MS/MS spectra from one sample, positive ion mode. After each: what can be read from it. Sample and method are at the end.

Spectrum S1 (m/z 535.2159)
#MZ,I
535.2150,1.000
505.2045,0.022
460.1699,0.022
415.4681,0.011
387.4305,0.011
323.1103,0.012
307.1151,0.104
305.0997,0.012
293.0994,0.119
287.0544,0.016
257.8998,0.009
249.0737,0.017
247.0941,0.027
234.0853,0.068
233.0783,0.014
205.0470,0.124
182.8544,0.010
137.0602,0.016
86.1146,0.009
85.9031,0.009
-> Mass differences fit CH2O to 505.2045. Assigned ions: 293.0994 C13H18NaO6+, 205.0470 C9H10NaO4+. Likely COc1cc(C(O)C(CO)Oc2c(OC)cc(CCCO)cc2OC)cc(OC)c1OC(CO)CO (C25H36O11, [M+Na]+). Eluted at 4.8 min.
Ranked candidates for C25H36O11 [M+Na]+: COc1cc(C(O)C(CO)Oc2c(OC)cc(CCCO)cc2OC)cc(OC)c1OC(CO)CO, p=0.71 | not listed, p=0.29

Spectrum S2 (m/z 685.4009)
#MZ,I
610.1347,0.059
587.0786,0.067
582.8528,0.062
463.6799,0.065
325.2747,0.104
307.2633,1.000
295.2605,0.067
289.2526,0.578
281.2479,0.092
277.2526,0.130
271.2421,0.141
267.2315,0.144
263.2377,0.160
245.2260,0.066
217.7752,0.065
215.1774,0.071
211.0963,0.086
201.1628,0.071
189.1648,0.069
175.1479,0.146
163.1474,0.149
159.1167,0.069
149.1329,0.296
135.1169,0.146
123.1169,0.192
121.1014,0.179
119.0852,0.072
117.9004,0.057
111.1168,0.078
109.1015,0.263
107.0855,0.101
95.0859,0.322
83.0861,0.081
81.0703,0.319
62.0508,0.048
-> Fragment formulas: 307.2633 C20H35O2+, 289.2526 C20H33O+, 95.0859 C7H11+, 81.0703 C6H9+. Ion C32H61O15+, likely [M+H]+ of C32H60O15; structure open. Eluted at 4.9 min.

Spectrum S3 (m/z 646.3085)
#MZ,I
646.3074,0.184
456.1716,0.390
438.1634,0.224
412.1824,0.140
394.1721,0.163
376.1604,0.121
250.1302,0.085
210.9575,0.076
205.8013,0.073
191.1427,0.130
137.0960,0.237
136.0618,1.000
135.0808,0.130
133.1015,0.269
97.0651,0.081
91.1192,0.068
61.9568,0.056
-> Tentative composition C31H44N5O10+. Eluted at 4.9 min.

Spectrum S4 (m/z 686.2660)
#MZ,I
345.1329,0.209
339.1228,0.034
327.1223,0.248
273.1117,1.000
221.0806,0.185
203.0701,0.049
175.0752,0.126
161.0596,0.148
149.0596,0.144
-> Assigned ions: 345.1329 C19H21O6+, 327.1223 C19H19O5+, 273.1117 C16H17O4+, 221.0806 C12H13O4+. Tentatively COc1cc(C2Oc3c(OC)cc(C=COC4OC(CO)C(O)C(O)C4O)cc3C2CO)ccc1OC1OC(CO)C(O)C(O)C1O or a related isomer (C31H40O16, [M+NH4]+). Likely class: 2-arylbenzofuran flavonoids. Eluted at 4.9 min.
Ranked candidates for C31H40O16 [M+NH4]+: COc1cc(C2Oc3c(OC4OC(CO)C(O)C(O)C4O)cc(CCC=O)cc3C2CO)ccc1OC1OC(CO)C(O)C(O)C1O (in silico), p=0.07 | COc1cc(C2Oc3c(OC)cc(C=COC4OC(CO)C(O)C(O)C4O)cc3C2CO)ccc1OC1OC(CO)C(O)C(O)C1O, p=0.06 | not listed, p=0.87

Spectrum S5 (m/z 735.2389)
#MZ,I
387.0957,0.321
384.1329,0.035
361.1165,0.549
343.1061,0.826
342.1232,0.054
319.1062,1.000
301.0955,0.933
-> Formula candidates: C29H43N4O16S+ 0.12. Eluted at 5.0 min.

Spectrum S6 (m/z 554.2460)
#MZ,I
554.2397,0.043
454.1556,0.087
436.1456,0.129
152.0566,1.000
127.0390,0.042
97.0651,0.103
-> Tentative composition C23H40NO14+. A better scan would help confirm this. Eluted at 5.0 min.

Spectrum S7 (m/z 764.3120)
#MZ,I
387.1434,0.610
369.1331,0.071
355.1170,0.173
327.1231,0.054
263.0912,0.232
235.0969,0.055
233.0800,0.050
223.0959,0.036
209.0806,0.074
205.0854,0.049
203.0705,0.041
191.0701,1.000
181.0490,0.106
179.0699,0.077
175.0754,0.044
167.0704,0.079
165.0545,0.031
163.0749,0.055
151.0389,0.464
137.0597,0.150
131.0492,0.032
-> Fragments: 387.1434 C21H23O7+, 191.0701 C11H11O3+. Tentatively COc1cc(C2OC(c3cc(OC)c(OC(CO)C(O)c4ccc(OC5OC(CO)C(O)C(O)C5O)c(OC)c4)c(OC)c3)C3COCC23)ccc1O or a related isomer (C37H46O16, [M+NH4]+). Likely class: Lignan glycosides. Eluted at 5.0 min.

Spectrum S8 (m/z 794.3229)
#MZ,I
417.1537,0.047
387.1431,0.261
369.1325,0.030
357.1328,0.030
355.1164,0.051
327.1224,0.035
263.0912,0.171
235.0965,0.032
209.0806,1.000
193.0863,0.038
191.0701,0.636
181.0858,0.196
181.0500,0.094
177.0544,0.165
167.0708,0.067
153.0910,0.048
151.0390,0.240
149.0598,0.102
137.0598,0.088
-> Tentatively COc1cc(C(O)C(CO)Oc2c(OC)cc(C3OC(c4cc(OC)c(O)c(OC)c4)C4COCC34)cc2OC)ccc1OC1OC(CO)C(O)C(O)C1O or a related isomer (C38H48O17, [M+NH4]+). Likely class: Lignan glycosides. Eluted at 5.0 min.

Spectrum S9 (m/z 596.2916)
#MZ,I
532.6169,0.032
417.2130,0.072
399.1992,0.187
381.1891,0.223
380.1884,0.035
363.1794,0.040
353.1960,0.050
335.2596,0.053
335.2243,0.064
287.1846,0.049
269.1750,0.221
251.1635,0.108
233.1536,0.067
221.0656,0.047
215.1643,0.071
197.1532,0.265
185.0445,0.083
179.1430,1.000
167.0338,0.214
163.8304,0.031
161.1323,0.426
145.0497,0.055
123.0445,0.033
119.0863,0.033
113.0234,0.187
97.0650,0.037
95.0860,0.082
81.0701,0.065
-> Tentative composition C26H46NO14+. This ion alone may not settle the call. Eluted at 5.1 min.

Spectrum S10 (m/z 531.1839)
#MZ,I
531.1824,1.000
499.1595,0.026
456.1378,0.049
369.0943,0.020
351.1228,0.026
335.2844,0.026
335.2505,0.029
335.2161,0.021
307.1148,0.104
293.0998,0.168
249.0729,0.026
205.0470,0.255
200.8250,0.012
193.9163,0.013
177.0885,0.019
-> Mass differences fit CH4O to 499.1595, C6H12O6 to 351.1228. Eluted at 5.1 min.

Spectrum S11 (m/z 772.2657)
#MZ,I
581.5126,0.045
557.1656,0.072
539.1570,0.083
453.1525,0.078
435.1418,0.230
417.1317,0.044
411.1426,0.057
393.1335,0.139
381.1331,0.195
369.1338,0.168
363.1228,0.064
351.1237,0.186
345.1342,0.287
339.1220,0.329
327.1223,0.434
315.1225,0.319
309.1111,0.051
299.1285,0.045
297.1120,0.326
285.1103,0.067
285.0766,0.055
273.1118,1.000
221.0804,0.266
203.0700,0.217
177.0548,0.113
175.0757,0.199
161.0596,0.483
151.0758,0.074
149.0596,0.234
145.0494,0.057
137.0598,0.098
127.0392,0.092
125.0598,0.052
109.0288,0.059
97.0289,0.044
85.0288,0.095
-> Ion C34H46NO19+, likely [M+NH4]+ of C34H42O19; structure open. Eluted at 5.1 min.

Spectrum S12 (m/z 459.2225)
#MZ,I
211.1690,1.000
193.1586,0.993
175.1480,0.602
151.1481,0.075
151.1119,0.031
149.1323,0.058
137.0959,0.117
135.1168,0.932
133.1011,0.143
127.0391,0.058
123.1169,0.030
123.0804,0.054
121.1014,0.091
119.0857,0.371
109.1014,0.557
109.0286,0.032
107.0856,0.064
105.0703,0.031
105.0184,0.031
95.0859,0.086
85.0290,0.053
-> Mass differences fit C12H20O10 to 135.1168. Tentatively CC1=CC(=O)CC(C)(C)C1CCC(C)OC1OC(COC(=O)CC(=O)O)C(O)C(O)C1O or a related isomer (C22H34O10, [M+H]+). Likely class: Fatty Acyls. Eluted at 5.1 min.
Ranked candidates for C22H34O10 [M+H]+: CC1=CC(=O)CC(C)(C)C1CCC(C)OC1OC(COC(=O)CC(=O)O)C(O)C(O)C1O, p=0.70 | not listed, p=0.30

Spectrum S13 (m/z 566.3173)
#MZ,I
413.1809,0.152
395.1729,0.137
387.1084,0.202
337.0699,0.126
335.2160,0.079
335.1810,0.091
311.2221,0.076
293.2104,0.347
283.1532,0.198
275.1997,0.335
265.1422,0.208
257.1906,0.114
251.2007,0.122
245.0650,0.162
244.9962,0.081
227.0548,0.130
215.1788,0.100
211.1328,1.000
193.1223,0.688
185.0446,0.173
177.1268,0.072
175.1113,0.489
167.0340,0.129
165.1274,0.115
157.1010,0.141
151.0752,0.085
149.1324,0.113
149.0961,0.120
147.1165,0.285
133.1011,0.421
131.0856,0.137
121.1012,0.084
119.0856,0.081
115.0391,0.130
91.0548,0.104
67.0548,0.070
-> Ion C26H48NO12+, likely [M+NH4]+ of C26H44O12; structure open. Eluted at 5.1 min.

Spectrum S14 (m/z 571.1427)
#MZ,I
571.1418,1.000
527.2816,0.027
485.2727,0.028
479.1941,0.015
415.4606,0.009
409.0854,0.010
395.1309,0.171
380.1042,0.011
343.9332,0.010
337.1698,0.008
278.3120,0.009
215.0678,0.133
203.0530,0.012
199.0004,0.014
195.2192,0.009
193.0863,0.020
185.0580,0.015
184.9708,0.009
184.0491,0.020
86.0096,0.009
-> Peaks explained: 215.0678 C11H12NaO3+, 193.0863 C11H13O3+, 185.0580 C10H10NaO2+. Tentative composition C26H28NaO13+. Eluted at 5.2 min.

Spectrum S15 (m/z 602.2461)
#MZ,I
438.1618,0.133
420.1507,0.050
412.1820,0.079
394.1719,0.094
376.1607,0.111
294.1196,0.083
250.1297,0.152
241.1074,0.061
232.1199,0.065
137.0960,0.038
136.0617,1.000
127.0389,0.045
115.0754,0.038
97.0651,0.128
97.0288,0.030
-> Tentative composition C27H40NO14+. A better scan would help confirm this. Eluted at 5.2 min.

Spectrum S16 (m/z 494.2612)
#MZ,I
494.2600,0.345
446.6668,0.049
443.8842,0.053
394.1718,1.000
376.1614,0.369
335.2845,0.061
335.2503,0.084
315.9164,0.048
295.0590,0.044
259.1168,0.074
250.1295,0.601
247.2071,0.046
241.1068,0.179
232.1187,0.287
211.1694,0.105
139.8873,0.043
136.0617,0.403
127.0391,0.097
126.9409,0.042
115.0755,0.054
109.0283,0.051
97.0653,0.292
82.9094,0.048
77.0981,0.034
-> Tentative composition C22H40NO11+. A better scan would help confirm this. Eluted at 5.2 min.

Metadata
Organism or sample type: Matricaria chamomilla var. recutita
MS platform: Orbitrap Fusion
This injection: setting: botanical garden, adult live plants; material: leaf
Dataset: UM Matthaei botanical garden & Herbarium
Tags: Plant peptides
Accession: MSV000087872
